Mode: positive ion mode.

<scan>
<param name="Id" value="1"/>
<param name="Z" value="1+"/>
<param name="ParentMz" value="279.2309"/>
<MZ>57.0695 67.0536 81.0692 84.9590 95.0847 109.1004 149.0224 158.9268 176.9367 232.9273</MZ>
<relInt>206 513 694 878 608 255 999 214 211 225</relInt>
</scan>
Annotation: Ion formula probably C18H31O2+. Some main peaks are unassigned, so the spectrum may be mixed. RT 521 s.

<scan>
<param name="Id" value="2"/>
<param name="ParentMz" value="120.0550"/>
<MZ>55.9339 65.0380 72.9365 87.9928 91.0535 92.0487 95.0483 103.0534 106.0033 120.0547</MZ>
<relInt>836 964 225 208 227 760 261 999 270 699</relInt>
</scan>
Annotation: Composition C6H6N3+; not identified further. RT 521 s.

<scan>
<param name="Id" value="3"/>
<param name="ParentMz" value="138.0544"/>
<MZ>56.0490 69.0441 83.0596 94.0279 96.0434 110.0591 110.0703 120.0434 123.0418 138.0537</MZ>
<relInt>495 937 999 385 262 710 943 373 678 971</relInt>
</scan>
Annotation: Composition C7H8NO2+; not identified further. RT 523 s.

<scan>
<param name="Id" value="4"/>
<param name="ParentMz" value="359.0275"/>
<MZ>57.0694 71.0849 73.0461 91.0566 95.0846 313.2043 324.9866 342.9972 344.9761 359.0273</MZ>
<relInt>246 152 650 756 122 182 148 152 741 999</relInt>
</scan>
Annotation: Low-mass fragments fit 95.0846 C7H11+, 71.0849 C5H11+, 57.0694 C4H9+. Formula: undetermined. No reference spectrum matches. RT 523 s.

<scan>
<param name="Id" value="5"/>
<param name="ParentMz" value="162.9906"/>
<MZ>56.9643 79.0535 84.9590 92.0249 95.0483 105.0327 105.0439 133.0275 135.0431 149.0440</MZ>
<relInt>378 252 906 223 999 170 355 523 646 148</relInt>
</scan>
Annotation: Probably not a sample metabolite as such: calcium adduct ion, CaC3H7O5+. (p = 0.51). RT 524 s.

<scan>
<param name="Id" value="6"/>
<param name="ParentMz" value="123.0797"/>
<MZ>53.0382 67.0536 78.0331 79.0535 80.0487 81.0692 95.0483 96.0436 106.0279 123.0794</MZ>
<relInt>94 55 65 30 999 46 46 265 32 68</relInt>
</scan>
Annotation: Ion formula probably C8H11O+. Another ion of the same compound would help confirm this. Some main peaks are unassigned, so the spectrum may be mixed. RT 524 s.

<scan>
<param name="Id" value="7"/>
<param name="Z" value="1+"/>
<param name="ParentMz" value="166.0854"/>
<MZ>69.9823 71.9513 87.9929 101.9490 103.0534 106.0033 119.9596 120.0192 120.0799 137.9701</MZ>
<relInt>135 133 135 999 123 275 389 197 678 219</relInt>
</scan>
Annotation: Composition C9H12NO2+; not identified further. Some main peaks are unassigned, so the spectrum may be mixed. RT 524 s.

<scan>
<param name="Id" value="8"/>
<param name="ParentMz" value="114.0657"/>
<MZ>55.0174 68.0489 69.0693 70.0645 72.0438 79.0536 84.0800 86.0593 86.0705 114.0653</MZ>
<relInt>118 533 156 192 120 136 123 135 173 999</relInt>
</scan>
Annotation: Ion C4H8N3O+, likely [M+H]+ of C4H7N3O; structure open. RT 525 s.

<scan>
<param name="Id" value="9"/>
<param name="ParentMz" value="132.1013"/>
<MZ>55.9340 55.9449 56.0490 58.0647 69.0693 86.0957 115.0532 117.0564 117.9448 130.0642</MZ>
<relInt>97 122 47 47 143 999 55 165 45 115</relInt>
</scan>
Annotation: Tentatively Isoleucine, CCC(C)C(N)C(=O)O or a related isomer (C6H13NO2, [M+H]+). (p = 0.53). RT 525 s.
Peak formulas, by exact mass: m/z 86.0957 C5H12N+ loss of CH2O2; m/z 69.0693 C5H9+ loss of CH5NO2; m/z 58.0647 C3H8N+ loss of C3H6O2; m/z 56.0490 C3H6N+ loss of C3H8O2
Chance of each structure for C6H13NO2 [M+H]+: 0.53 Isoleucine, CCC(C)C(N)C(=O)O; 0.05 Leucine, CC(C)CC(N)C(=O)O; 0.42 none of these

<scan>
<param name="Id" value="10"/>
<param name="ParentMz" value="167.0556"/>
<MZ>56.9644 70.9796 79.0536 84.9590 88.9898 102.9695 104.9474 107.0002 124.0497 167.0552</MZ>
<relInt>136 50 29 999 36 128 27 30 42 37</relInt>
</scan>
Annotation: Ion formula probably C6H7N4O2+. This spectrum alone may not be enough to confirm it. Some main peaks are unassigned, so the spectrum may be mixed. RT 525 s.

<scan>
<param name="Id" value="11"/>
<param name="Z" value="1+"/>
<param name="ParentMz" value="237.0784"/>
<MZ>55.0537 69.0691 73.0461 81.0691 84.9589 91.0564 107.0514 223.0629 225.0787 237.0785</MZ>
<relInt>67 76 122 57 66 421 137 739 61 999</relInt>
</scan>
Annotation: Likely siloxane background ion. (p = 0.95). RT 526 s.

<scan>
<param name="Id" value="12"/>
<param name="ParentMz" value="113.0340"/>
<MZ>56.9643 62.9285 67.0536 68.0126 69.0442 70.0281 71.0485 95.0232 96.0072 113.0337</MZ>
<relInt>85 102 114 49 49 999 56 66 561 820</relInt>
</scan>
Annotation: Tentatively Uracil, O=c1cc[nH]c(=O)[nH]1 (C4H4N2O2, [M+H]+). Likely class: Diazines. (p = 0.61). RT 527 s.
Peak formulas, by exact mass: m/z 113.0337 C4H5N2O2+ precursor; m/z 96.0072 C4H2NO2+ loss of NH3; m/z 95.0232 C4H3N2O+ loss of H2O; m/z 70.0281 C3H4NO+ loss of HNCO; m/z 69.0442 C3H5N2+ loss of CO2; m/z 68.0126 C3H2NO+ loss of CH3NO
Chance of each structure for C4H4N2O2 [M+H]+: 0.61 Uracil, O=c1cc[nH]c(=O)[nH]1; 0.39 none of these

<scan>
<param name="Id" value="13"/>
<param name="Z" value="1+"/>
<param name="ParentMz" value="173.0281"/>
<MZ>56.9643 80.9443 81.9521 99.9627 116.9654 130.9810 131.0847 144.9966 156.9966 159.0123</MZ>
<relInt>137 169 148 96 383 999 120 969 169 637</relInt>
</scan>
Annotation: Likely inorganic or metal-containing ion. A better scan would help confirm this. (p = 0.78). RT 528 s.

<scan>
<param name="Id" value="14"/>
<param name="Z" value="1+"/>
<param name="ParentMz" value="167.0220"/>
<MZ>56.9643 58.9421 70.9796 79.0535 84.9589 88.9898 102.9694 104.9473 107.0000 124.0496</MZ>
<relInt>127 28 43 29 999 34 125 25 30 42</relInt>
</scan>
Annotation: Likely inorganic or metal-containing ion. (p = 0.80). RT 528 s.

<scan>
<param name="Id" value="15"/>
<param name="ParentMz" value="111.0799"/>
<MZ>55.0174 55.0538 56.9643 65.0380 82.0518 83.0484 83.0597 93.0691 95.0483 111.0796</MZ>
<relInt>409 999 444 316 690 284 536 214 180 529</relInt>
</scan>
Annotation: Ion C7H11O+, likely [M+H]+ of C7H10O; structure open. (p = 0.84). RT 528 s.
Peak formulas, by exact mass: m/z 111.0796 C7H11O+ precursor; m/z 95.0483 C6H7O+ loss of CH4; m/z 93.0691 C7H9+ loss of H2O; m/z 83.0484 C5H7O+ loss of C2H4; m/z 65.0380 C5H5+ loss of C2H6O; m/z 55.0538 C4H7+ loss of C3H4O; m/z 55.0174 C3H3O+ loss of C4H8

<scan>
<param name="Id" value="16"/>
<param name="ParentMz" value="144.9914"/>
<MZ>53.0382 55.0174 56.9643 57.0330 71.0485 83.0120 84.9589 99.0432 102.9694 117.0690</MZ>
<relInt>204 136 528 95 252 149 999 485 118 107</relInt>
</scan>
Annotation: Low-mass fragments fit 83.0120 C4H3O2+. Formula: undetermined. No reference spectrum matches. RT 529 s.

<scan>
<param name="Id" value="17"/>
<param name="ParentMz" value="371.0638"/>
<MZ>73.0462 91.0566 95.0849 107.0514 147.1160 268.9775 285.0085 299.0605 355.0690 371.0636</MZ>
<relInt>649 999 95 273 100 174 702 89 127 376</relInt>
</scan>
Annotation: Likely siloxane background ion. (p = 0.95). RT 529 s.

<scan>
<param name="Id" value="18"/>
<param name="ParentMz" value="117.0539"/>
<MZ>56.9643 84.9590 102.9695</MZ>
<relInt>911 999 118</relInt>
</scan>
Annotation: Ion formula probably C5H9O3+. This spectrum alone may not be enough to confirm it. Some main peaks are unassigned, so the spectrum may be mixed. RT 529 s.

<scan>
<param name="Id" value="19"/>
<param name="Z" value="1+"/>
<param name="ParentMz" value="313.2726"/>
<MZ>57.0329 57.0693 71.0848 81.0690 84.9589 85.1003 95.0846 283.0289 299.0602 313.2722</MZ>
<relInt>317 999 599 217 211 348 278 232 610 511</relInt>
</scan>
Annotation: Tentatively the lipid MG 16:0 (C19H38O4, [M+H-H2O]+). (p = 0.63). RT 529 s.
Peak formulas, by exact mass: m/z 313.2722 C19H37O3+ precursor; m/z 95.0846 C7H11+; m/z 85.1003 C6H13+; m/z 81.0690 C6H9+; m/z 71.0848 C5H11+; m/z 57.0693 C4H9+; m/z 57.0329 C3H5O+

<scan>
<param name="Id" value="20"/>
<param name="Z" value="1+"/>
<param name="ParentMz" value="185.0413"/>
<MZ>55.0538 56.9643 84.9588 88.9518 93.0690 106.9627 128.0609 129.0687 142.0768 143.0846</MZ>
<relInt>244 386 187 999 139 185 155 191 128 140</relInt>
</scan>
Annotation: Low-mass fragments fit 55.0538 C4H7+. Formula: undetermined. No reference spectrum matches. RT 530 s.

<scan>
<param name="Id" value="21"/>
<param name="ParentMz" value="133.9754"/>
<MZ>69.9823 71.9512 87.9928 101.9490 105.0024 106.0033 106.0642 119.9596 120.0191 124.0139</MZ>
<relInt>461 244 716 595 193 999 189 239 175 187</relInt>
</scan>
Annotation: Neutral losses: CH4O to 101.9490. Formula: undetermined. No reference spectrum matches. RT 530 s.

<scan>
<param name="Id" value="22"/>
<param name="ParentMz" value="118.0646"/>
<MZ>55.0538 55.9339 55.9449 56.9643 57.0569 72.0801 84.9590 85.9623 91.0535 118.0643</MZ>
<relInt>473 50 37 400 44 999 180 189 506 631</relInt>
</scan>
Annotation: Ion formula probably C8H8N+. May be an in-source fragment. Some main peaks are unassigned, so the spectrum may be mixed. RT 530 s.

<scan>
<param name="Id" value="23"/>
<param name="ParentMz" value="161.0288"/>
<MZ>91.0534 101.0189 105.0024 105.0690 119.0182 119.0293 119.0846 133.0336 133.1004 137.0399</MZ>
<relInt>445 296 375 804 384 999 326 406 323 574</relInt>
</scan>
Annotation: Neutral losses: CO to 133.0336, C2H2O to 119.0182. Formula: undetermined. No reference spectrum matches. RT 530 s.

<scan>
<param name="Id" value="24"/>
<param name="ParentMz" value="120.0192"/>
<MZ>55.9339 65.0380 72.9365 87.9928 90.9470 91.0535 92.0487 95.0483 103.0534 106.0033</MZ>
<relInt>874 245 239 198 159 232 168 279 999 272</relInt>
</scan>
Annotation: Neutral losses: CH4O to 87.9928. Low-mass fragments fit 65.0380 C5H5+. Formula: undetermined. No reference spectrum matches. RT 531 s.

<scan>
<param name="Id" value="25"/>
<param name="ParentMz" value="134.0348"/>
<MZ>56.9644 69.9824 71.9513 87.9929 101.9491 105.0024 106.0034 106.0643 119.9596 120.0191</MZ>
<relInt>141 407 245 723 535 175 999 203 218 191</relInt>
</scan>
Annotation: Neutral losses: C2H4 to 106.0034, C2H6O to 87.9929. Formula: undetermined. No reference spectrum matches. RT 532 s.

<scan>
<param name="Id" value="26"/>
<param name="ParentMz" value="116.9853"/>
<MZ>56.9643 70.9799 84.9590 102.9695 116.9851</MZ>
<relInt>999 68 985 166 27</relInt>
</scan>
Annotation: Likely inorganic or metal-containing ion. (p = 0.80). RT 532 s.

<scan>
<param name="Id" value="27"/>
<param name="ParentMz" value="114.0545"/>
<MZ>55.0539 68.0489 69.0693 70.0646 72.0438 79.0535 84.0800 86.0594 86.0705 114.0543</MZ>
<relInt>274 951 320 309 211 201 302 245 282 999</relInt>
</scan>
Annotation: Ion C5H8NO2+, likely [M+H]+ of C5H7NO2; structure open. (p = 0.87). RT 533 s.
Peak formulas, by exact mass: m/z 114.0543 C5H8NO2+ precursor; m/z 86.0594 C4H8NO+ loss of CO; m/z 72.0438 C3H6NO+ loss of C2H2O; m/z 70.0646 C4H8N+ loss of CO2; m/z 68.0489 C4H6N+ loss of CH2O2; m/z 55.0539 C4H7+ loss of CHNO2

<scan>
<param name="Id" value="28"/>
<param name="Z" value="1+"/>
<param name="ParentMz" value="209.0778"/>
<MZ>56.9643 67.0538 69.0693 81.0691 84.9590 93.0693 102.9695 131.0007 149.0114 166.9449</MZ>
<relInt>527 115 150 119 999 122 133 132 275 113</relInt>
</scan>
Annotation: Ion formula probably C9H14NaO4+. May be an in-source fragment. Some main peaks are unassigned, so the spectrum may be mixed. RT 533 s.

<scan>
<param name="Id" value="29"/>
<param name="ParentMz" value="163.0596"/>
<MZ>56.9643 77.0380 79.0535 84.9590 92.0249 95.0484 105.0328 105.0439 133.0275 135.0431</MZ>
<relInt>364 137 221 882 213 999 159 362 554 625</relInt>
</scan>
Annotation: Ion formula probably C6H11O5+. Some main peaks are unassigned, so the spectrum may be mixed. RT 534 s.

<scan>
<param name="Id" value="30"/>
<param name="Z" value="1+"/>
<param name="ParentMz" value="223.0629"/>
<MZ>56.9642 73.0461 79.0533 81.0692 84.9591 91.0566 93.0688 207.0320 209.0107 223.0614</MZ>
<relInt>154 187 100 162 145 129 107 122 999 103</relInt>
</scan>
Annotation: Low-mass fragments fit 93.0688 C7H9+, 81.0692 C6H9+, 79.0533 C6H7+. Formula: undetermined. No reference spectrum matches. RT 534 s.

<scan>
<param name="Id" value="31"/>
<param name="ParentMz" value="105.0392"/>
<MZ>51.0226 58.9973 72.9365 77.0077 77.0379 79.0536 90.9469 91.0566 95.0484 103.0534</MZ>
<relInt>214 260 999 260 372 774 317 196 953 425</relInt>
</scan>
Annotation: Neutral losses: C2H4 to 77.0077, C2H6O to 58.9973. Formula: undetermined. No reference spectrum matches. RT 535 s.

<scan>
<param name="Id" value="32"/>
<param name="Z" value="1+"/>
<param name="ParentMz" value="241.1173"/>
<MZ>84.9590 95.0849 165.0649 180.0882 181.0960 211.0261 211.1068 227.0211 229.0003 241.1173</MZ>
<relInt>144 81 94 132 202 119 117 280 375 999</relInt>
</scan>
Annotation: Ion formula probably C11H17N2O4+. This spectrum alone may not be enough to confirm it. (p = 0.62). RT 535 s.
Peak formulas, by exact mass: m/z 241.1173 C11H17N2O4+ precursor; m/z 211.1068 C10H15N2O3+ loss of CH2O; m/z 181.0960 C9H13N2O2+ loss of C2H4O2; m/z 180.0882 C9H12N2O2+•; m/z 165.0649 C8H9N2O2+ loss of C3H8O2; m/z 95.0849 C7H11+

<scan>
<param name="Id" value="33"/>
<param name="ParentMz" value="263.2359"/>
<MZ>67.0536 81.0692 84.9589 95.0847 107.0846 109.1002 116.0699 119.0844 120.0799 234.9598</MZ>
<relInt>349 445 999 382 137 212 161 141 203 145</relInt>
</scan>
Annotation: Low-mass fragments fit 119.0844 C9H11+, 109.1002 C8H13+, 107.0846 C8H11+, 95.0847 C7H11+, 81.0692 C6H9+, 67.0536 C5H7+. Formula: undetermined. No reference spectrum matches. RT 535 s.

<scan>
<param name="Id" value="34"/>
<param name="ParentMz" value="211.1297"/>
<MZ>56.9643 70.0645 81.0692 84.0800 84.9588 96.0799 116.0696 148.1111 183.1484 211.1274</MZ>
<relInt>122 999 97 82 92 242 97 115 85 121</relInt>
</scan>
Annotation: Formula: undetermined. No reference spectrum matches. RT 536 s.

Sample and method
Organism: Homo sapiens
Acquired on: Orbitrap Fusion Lumos
Sample: extract: cold ethanol protein precipitation; method: C18 HSS T3, positive mode; material: plasma (NIST RM 8231 suite); group: suite 2 material B
Project: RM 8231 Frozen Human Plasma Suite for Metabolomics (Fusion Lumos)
